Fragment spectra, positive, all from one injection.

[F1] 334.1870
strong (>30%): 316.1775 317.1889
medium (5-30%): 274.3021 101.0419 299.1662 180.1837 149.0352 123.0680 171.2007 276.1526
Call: Tentative composition C15H28NO7+. Some main peaks are unassigned, so the spectrum may be mixed. Retention 1802 s.

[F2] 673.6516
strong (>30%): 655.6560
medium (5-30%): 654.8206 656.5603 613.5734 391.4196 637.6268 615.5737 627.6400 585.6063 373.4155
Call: Reads as inorganic or metal-containing ion. Retention 1818 s.

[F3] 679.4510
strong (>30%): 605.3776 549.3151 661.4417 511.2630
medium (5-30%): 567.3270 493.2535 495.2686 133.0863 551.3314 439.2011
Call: Ranked ion formulas (unconfirmed): C32H63N4O11+ (score 0.11, explains 92%). Precursor loses H2O to 661.4417. Fragments with one fitting formula: 133.0863 C6H13O3+. Retention 1953 s.

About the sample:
Source: Homo sapiens
Acquired on: LTQ Orbitrap Velos
This injection: time: 24 h; treatment: mock infection; strain: HEK293T-ACE2; material: cells
Title: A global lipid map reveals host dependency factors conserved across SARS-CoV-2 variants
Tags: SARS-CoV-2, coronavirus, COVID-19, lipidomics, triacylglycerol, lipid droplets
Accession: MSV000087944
